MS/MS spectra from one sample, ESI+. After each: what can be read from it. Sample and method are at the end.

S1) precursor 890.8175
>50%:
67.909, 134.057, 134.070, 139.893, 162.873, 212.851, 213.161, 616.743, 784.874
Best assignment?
Tentative composition C56H108NO6+. Some main peaks are unassigned, so the spectrum may be mixed.

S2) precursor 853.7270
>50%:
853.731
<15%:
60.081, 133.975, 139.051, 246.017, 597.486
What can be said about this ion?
The ion is C53H98NaO6+. A better scan would help confirm this.

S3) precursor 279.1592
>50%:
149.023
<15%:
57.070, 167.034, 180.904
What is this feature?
Tentatively MEHP, CCCCC(CC)COC(=O)c1ccccc1C(=O)O (C16H22O4, [M+H]+). Likely class: Benzene and substituted derivatives. (p = 0.66).
Structure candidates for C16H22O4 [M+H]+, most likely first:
MEHP, CCCCC(CC)COC(=O)c1ccccc1C(=O)O 0.66
Octyl hydrogen phthalate, CCCCCCCCOC(=O)c1ccccc1C(=O)O 0.04
other 0.30
Assigned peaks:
149.023: C8H5O3+

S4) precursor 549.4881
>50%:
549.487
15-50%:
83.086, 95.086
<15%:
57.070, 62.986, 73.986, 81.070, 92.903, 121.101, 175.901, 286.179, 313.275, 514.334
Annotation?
Tentative composition C35H65O4+. Likely class: Glycerolipids. (p = 0.77).
Assigned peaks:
57.070: C4H9+
81.070: C6H9+
83.086: C6H11+
95.086: C7H11+
121.101: C9H13+
313.275: C19H37O3+
549.487: C35H65O4+ precursor

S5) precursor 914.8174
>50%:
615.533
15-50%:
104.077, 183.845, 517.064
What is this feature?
Ion C58H108NO6+, likely [M+NH4]+ of C58H104O6; structure open. Likely class: Glycerolipids. (p = 0.82).
Structure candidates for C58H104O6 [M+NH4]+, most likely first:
CCC=CCC=CCCCCCCCCCCC(=O)COCC(COC(=O)CCCCCCCCCCC=CCCCCC)OC(=O)CCCCCCCC=CCCCCCCCC 0.11
other 0.89
Assigned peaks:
615.533: C40H71O4+

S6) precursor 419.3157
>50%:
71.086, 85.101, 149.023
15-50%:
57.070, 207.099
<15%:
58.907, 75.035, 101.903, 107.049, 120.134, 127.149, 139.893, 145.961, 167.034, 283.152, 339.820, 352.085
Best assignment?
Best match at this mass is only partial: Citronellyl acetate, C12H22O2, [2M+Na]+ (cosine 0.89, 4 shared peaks). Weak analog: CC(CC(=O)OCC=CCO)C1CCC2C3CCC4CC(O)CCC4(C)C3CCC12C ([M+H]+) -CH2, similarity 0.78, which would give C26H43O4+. Formula candidates: C26H43O4+ (score 0.84, explains 63%). Top candidate: [M+H]+ of C26H42O4. If C26H43O4+: fragments: 167.034 C8H7O4+, 149.023 C8H5O3+, 127.149 C9H19+, 107.049 C7H7O+, 85.101 C6H13+, 71.086 C5H11+, 57.070 C4H9+.

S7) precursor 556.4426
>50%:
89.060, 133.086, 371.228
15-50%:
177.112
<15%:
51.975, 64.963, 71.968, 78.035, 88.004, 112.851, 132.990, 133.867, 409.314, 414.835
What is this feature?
[M+NH4]+ of C28H58O9; probably Octaethylene glycol monododecyl ether, CCCCCCCCCCCCOCCOCCOCCOCCOCCOCCOCCOCCO or a near isomer. Likely class: Organooxygen compounds. (p = 0.74).
Structure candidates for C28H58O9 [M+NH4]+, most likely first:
Octaethylene glycol monododecyl ether, CCCCCCCCCCCCOCCOCCOCCOCCOCCOCCOCCOCCO 0.74
other 0.26
Assigned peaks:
89.060: C4H9O2+
133.086: C6H13O3+
177.112: C8H17O4+
371.228: C16H35O9+

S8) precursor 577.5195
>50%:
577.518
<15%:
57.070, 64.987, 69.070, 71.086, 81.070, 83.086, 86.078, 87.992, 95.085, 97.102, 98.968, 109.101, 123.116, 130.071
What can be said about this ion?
Tentative composition C37H69O4+.
Assigned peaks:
57.070: C4H9+
64.987: HO4+
69.070: C5H9+
71.086: C5H11+
81.070: C6H9+
83.086: C6H11+
95.085: C7H11+
97.102: C7H13+
109.101: C8H13+
123.116: C9H15+
577.518: C37H69O4+ precursor

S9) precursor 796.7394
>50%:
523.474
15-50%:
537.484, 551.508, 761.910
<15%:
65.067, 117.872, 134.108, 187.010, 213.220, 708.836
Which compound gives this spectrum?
The ion is C49H98NO6+. A better scan would help confirm this.

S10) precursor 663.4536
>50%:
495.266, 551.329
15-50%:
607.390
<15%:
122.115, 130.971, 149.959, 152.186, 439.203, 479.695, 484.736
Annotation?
[M+H]+ of C42H63O4P, probably Tris(2,4-di-tert-butylphenyl)phosphate, CC(C)(C)c1ccc(OP(=O)(Oc2ccc(C(C)(C)C)cc2C(C)(C)C)Oc2ccc(C(C)(C)C)cc2C(C)(C)C)c(C(C)(C)C)c1. Likely class: Organic phosphoric acids and derivatives. (p = 0.80).
Structure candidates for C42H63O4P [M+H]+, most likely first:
Tris(2,4-di-tert-butylphenyl)phosphate, CC(C)(C)c1ccc(OP(=O)(Oc2ccc(C(C)(C)C)cc2C(C)(C)C)Oc2ccc(C(C)(C)C)cc2C(C)(C)C)c(C(C)(C)C)c1 0.80
tris(3,5-ditert-butylphenyl) phosphate, CC(C)(C)c1cc(OP(=O)(Oc2cc(C(C)(C)C)cc(C(C)(C)C)c2)Oc2cc(C(C)(C)C)cc(C(C)(C)C)c2)cc(C(C)(C)C)c1 0.04
other 0.16
Assigned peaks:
439.203: C26H32O4P+
495.266: C30H40O4P+
551.329: C34H48O4P+
607.390: C38H56O4P+ loss of C4H8

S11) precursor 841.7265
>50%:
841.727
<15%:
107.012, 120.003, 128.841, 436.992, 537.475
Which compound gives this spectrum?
The ion is C52H98NaO6+. This ion alone may not settle the call.

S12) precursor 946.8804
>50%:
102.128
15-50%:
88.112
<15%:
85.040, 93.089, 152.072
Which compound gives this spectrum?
Tentative composition C60H116NO6+. Likely class: Glycerolipids. (p = 0.90).
Assigned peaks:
152.072: C8H10NO2+

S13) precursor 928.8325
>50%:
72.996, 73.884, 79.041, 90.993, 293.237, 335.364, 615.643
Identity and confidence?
Tentative composition C59H110NO6+.

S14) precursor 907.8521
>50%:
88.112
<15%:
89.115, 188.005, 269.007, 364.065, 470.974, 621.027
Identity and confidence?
Tentative composition C57H112NO6+. What was isolated is the M+1 isotope of that ion. (p = 0.70).

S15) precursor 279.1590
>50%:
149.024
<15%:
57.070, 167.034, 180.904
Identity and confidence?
Tentatively MEHP, CCCCC(CC)COC(=O)c1ccccc1C(=O)O (C16H22O4, [M+H]+). Likely class: Benzene and substituted derivatives. (p = 0.65).
Structure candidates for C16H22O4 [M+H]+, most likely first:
MEHP, CCCCC(CC)COC(=O)c1ccccc1C(=O)O 0.65
Octyl hydrogen phthalate, CCCCCCCCOC(=O)c1ccccc1C(=O)O 0.04
other 0.31
Assigned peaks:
149.024: C8H5O3+

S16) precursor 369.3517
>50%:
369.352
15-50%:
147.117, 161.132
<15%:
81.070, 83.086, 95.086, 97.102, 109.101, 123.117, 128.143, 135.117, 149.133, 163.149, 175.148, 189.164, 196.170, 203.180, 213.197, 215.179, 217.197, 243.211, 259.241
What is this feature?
Tentatively Cholesterol, CC(C)CCCC(C)C1CCC2C3CC=C4CC(O)CCC4(C)C3CCC12C or a related isomer (C27H46O, [M+H-H2O]+). Likely class: Steroids and steroid derivatives. (p = 0.64).
Structure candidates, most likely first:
Cholesterol, CC(C)CCCC(C)C1CCC2C3CC=C4CC(O)CCC4(C)C3CCC12C as [M+H-H2O]+ 0.25
5-beta-cholestan-3-beta,6-beta-diol, CC(C)CCCC(C)C1CCC2C3CC(O)C4CC(O)CCC4(C)C3CCC12C as [M+H-2H2O]+ 0.07
5alpha-Hydroxycholesterol, CC(C)CCCC(C)C1CCC2C3CCC4(O)CC(O)CCC4(C)C3CCC12C as [M+H-2H2O]+ 0.05
CCCCCCC(C)C1CCC2C3CC=C4CC(O)CCC4(C)C3CCC12C as [M+H-H2O]+ 0.04
5beta-cholestane-3alpha,7alpha-diol, CC(C)CCCC(C)C1CCC2C3C(O)CC4CC(O)CCC4(C)C3CCC12C as [M+H-2H2O]+ 0.04
other 0.55
Assigned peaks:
81.070: C6H9+
83.086: C6H11+
95.086: C7H11+
97.102: C7H13+
109.101: C8H13+
123.117: C9H15+
135.117: C10H15+
147.117: C11H15+
149.133: C11H17+
161.132: C12H17+
163.149: C12H19+
175.148: C13H19+
189.164: C14H21+
203.180: C15H23+
215.179: C16H23+
243.211: C18H27+
259.241: C19H31+
369.352: C27H45+ precursor

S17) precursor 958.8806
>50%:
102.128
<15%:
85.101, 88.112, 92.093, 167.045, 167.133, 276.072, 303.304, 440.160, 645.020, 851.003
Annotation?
Tentative composition C61H116NO6+. (p = 0.83).
Assigned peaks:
85.101: C6H13+
303.304: C22H39+

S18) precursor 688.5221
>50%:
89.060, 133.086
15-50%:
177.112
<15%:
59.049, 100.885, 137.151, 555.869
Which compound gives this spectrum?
Tentatively CCCCCCCCCCCCOCCOCCOCCOCCOCCOCCOCCOCCOCCOCCOCCO or a related isomer (C34H70O12, [M+NH4]+). Likely class: Organooxygen compounds. (p = 0.67).
Structure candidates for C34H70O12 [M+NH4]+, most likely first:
CCCCCCCCCCCCOCCOCCOCCOCCOCCOCCOCCOCCOCCOCCOCCO 0.67
other 0.33
Assigned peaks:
59.049: C3H7O+
89.060: C4H9O2+
133.086: C6H13O3+
177.112: C8H17O4+

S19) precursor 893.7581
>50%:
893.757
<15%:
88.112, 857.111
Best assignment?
The ion is C56H102NaO6+. This ion alone may not settle the call.

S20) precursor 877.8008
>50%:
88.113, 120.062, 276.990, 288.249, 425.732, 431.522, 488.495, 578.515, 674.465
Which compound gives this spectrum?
Tentative composition C54H105N2O6+. This ion alone may not settle the call. Some main peaks are unassigned, so the spectrum may be mixed.

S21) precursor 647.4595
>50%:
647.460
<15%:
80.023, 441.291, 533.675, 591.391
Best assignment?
Tentatively Irgafos 168, CC(C)(C)c1ccc(OP(Oc2ccc(C(C)(C)C)cc2C(C)(C)C)Oc2ccc(C(C)(C)C)cc2C(C)(C)C)c(C(C)(C)C)c1 (C42H63O3P, [M+H]+).

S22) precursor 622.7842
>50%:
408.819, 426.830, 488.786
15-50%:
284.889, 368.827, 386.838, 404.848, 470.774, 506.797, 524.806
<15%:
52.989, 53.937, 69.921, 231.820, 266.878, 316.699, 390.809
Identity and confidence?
Likely inorganic or metal-containing ion. (p = 0.80).

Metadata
Source: Homo sapiens
Acquired on: Thermo Q Exactive Orbitrap
Run details: genotype: wild type control; strain: 22Rv1; extract: butanol-methanol 1:1; material: prostate cancer cells; chromatography: Reversed phase; Acquity CSH C18 (100 x 2.1mm, 1.7um); condition: 22rv1_CTL
Data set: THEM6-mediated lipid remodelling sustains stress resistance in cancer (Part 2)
